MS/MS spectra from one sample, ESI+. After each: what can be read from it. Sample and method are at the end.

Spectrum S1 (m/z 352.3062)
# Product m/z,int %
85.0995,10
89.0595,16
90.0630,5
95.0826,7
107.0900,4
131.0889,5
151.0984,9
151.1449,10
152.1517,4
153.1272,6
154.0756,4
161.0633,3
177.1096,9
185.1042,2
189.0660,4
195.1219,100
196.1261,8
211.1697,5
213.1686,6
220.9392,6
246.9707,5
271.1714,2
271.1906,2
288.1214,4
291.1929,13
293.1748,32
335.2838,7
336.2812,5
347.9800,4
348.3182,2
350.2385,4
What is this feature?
Tentatively 2-[2-[2-(2-decoxyethoxy)ethoxy]ethoxy]ethanol, CCCCCCCCCCOCCOCCOCCOCCO or a related isomer (C18H38O5, [M+NH4]+). (p = 0.68). Retention 4.1 min.
Structure candidates for C18H38O5 [M+NH4]+, most likely first: 2-[2-[2-(2-decoxyethoxy)ethoxy]ethoxy]ethanol, CCCCCCCCCCOCCOCCOCCOCCO 0.68; something else 0.32
Annotated peaks: 153.1272 = C10H17O+; 195.1219 = C8H19O5+

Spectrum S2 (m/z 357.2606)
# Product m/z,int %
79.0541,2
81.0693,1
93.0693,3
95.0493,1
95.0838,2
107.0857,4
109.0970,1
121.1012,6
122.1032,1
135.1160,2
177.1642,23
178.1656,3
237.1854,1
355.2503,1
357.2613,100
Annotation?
Ion C18H38NaO5+, likely [M+Na]+ of C18H38O5; structure open. Another ion of the same compound would help confirm this. (p = 0.77). Retention 4.1 min.
Annotated peaks: 79.0541 = C6H7+; 93.0693 = C7H9+; 107.0857 = C8H11+; 121.1012 = C9H13+; 135.1160 = C10H15+; 177.1642 = C13H21+; 357.2613 = C18H38NaO5+ precursor

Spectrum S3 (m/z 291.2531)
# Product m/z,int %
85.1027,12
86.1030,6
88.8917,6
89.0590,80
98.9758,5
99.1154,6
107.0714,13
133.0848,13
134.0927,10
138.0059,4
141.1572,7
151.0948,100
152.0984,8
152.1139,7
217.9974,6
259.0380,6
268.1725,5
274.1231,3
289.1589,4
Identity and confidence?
Ion formula C16H35O4+; adduct and structure open. This scan alone may not settle the call. Some main peaks are unassigned, so the spectrum may be mixed. Retention 4.2 min.

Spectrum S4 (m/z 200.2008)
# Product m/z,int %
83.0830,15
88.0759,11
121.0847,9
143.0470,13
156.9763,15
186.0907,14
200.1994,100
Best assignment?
Ion formula probably C12H26NO+. Retention 4.2 min.

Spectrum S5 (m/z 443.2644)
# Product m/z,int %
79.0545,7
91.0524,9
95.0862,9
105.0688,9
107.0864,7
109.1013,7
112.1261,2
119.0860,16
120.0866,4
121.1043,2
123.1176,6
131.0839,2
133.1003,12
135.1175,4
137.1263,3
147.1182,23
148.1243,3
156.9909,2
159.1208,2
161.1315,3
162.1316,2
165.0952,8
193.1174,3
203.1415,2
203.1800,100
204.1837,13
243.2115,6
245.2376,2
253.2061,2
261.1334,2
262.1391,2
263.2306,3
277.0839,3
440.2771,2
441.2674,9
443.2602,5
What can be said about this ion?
Ion formula probably C23H39O8+. (p = 0.56). Retention 4.2 min.
Structure candidates for C23H38O8 [M+H]+, most likely first: Cochliobolin E, CC(=O)OCC1C2C(COC3OC(CO)C(O)C(O)C3O)=C(C)C1(C)CCC2C(C)C 0.11; something else 0.89
Annotated peaks: 79.0545 = C6H7+; 95.0862 = C7H11+; 105.0688 = C8H9+; 107.0864 = C8H11+; 109.1013 = C8H13+; 119.0860 = C9H11+; 123.1176 = C9H15+; 133.1003 = C10H13+; 203.1800 = C15H23+; 243.2115 = C18H27+; 443.2602 = C23H39O8+ precursor

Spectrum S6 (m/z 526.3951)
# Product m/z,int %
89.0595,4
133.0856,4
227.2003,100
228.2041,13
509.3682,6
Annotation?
Likely CCCCCCCCCCCC(=O)OCCOCCOCCOCCOCCOCCOCCO or a close isomer (C26H52O9, [M+NH4]+). Likely class: Fatty Acyls. (p = 0.73). Retention 4.5 min.
Structure candidates for C26H52O9 [M+NH4]+, most likely first: CCCCCCCCCCCC(=O)OCCOCCOCCOCCOCCOCCOCCO 0.73; something else 0.27
Annotated peaks: 227.2003 = C14H27O2+; 509.3682 = C26H53O9+ (NH3 lost)

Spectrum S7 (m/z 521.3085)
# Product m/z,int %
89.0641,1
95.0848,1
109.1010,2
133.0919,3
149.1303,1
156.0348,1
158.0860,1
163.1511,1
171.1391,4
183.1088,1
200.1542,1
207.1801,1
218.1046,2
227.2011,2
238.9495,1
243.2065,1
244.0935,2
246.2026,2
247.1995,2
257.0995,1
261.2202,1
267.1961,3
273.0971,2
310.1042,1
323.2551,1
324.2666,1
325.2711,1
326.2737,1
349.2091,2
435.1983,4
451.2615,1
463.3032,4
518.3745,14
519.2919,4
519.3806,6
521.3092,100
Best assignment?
Ion formula probably C27H46NaO8+. Retention 4.7 min.

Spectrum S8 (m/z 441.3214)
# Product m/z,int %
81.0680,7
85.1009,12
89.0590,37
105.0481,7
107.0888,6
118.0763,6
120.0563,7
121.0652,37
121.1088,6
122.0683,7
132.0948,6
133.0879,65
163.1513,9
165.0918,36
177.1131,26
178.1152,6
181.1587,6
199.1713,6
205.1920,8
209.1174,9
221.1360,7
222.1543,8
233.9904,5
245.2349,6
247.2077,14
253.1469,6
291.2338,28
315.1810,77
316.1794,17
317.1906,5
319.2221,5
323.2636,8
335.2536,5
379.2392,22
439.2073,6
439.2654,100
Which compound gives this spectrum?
Ion formula C25H45O6+; adduct and structure open. This scan alone may not settle the call. Retention 4.7 min.

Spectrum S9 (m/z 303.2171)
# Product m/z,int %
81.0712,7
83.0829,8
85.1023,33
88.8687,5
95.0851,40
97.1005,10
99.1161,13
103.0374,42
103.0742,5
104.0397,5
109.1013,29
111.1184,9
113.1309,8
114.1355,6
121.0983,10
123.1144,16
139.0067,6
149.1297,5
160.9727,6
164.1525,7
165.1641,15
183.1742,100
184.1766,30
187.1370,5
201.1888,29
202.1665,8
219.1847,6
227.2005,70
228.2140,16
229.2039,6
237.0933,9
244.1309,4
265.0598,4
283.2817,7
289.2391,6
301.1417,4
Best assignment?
Small ions: 165.1641 C12H21+, 109.1013 C8H13+, 99.1161 C7H15+, 97.1005 C7H13+, 95.0851 C7H11+. Retention 4.8 min.

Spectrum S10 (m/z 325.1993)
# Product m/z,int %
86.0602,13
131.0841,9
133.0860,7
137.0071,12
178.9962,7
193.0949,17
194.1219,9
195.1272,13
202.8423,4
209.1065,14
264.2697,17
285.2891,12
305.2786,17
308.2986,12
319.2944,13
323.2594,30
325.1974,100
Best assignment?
Ion formula C16H30NaO5+; adduct and structure open. Another ion of the same compound would help confirm this. Some main peaks are unassigned, so the spectrum may be mixed. Retention 4.8 min.

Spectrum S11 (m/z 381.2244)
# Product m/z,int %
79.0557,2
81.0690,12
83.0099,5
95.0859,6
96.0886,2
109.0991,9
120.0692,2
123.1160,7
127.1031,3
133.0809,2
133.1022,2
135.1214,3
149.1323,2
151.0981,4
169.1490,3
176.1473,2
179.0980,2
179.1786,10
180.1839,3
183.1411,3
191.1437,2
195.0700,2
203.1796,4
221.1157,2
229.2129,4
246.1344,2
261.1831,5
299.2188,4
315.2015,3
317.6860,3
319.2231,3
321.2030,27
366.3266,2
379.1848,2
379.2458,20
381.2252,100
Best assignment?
Ion formula probably C19H34NaO6+. (p = 0.81). Retention 4.8 min.
Annotated peaks: 81.0690 = C6H9+; 83.0099 = C2H4NaO2+; 95.0859 = C7H11+; 123.1160 = C9H15+; 149.1323 = C11H17+; 179.1786 = C13H23+; 191.1437 = C13H19O+; 203.1796 = C15H23+; 221.1157 = C11H18NaO3+; 299.2188 = C15H32NaO4+ (C4H2O2 lost); 319.2231 = C18H32NaO3+ (CH2O3 lost); 321.2030 = C17H30NaO4+ (C2H4O2 lost); 381.2252 = C19H34NaO6+ precursor

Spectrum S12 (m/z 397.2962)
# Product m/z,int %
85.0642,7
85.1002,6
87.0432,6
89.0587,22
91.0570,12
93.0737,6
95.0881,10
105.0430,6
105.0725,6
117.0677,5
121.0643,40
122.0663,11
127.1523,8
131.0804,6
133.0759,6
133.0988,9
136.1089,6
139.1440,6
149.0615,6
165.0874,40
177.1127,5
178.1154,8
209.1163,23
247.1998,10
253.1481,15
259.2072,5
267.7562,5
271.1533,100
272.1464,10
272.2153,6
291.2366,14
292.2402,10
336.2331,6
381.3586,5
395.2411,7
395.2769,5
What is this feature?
Ion C23H41O5+, likely [M+H]+ of C23H40O5; structure open. This scan alone may not settle the call. (p = 0.73). Retention 4.8 min.
Annotated peaks: 85.0642 = C5H9O+; 85.1002 = C6H13+; 87.0432 = C4H7O2+; 121.0643 = C8H9O+; 209.1163 = C12H17O3+; 271.1533 = C14H23O5+; 292.2402 = C19H32O2+•

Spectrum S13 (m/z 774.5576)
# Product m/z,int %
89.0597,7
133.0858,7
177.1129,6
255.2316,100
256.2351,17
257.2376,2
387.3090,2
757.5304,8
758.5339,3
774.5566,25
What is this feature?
Likely CCCCCCCCCCCCCC(=O)OCCOCCOCCOCCOCCOCCOCCOCCOCCOCCOCCOCCO or a close isomer (C38H76O14, [M+NH4]+). (p = 0.71). Retention 4.9 min.
Structure candidates for C38H76O14 [M+NH4]+, most likely first: CCCCCCCCCCCCCC(=O)OCCOCCOCCOCCOCCOCCOCCOCCOCCOCCOCCOCCO 0.71; something else 0.29
Annotated peaks: 89.0597 = C4H9O2+; 133.0858 = C6H13O3+; 177.1129 = C8H17O4+; 255.2316 = C16H31O2+; 757.5304 = C38H77O14+ (NH3 lost); 774.5566 = C38H80NO14+ precursor

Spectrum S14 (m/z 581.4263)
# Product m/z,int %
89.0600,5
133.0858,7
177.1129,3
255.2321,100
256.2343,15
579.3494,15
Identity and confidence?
Tentatively CCCCCCCCCCCCCC(=O)OCCOCCOCCOCCOCCOCCOCCOCCO or a related isomer (C30H60O10, [M+H]+). Likely class: Fatty Acyls. (p = 0.68). Retention 5.1 min.
Structure candidates for C30H60O10 [M+H]+, most likely first: CCCCCCCCCCCCCC(=O)OCCOCCOCCOCCOCCOCCOCCOCCO 0.68; something else 0.32
Annotated peaks: 89.0600 = C4H9O2+; 133.0858 = C6H13O3+; 255.2321 = C16H31O2+

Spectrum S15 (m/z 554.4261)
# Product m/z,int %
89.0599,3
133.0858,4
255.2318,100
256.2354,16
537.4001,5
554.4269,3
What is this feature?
Likely CCCCCCCCCCCCCC(=O)OCCOCCOCCOCCOCCOCCOCCO or a close isomer (C28H56O9, [M+NH4]+). Likely class: Fatty Acyls. (p = 0.74). Retention 5.1 min.
Structure candidates for C28H56O9 [M+NH4]+, most likely first: CCCCCCCCCCCCCC(=O)OCCOCCOCCOCCOCCOCCOCCO 0.74; something else 0.26
Annotated peaks: 255.2318 = C16H31O2+; 537.4001 = C28H57O9+ (NH3 lost); 554.4269 = C28H60NO9+ precursor

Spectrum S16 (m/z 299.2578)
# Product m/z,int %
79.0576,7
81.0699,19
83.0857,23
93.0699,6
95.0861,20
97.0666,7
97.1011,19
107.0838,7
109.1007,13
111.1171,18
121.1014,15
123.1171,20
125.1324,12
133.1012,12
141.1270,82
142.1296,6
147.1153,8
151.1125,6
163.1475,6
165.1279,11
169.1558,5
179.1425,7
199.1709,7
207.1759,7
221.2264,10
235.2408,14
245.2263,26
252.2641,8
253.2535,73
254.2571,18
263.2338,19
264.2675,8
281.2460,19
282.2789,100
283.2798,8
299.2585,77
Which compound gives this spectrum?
Ion C18H35O3+, likely [M+H]+ of C18H34O3; structure open. (p = 0.92). Retention 5.2 min.
Structure candidates for C18H34O3 [M+H]+, most likely first: FA 18:1+1O, CCCCCCCCC1OC1CCCCCCCC(=O)O 0.08; 10-Oxooctadecanoic acid, CCCCCCCCC(=O)CCCCCCCCC(=O)O 0.05; something else 0.87
Annotated peaks: 81.0699 = C6H9+; 83.0857 = C6H11+; 93.0699 = C7H9+; 95.0861 = C7H11+; 97.1011 = C7H13+; 109.1007 = C8H13+; 111.1171 = C8H15+; 121.1014 = C9H13+; 123.1171 = C9H15+; 125.1324 = C9H17+; 133.1012 = C10H13+; 141.1270 = C9H17O+; 151.1125 = C10H15O+; 163.1475 = C12H19+; 221.2264 = C16H29+ (C2H6O3 lost); 235.2408 = C17H31+ (CH2O2 + H2O lost); 245.2263 = C18H29+ (3 H2O lost); 253.2535 = C17H33O+ (CH2O2 lost); 281.2460 = C18H33O2+ (H2O lost); 299.2585 = C18H35O3+ precursor

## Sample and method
Source: Homo sapiens
MS platform: maXis
Run details: method: maXis QTOF LC-MS; treatment: diet with fewer than 10 types of plants
Dataset: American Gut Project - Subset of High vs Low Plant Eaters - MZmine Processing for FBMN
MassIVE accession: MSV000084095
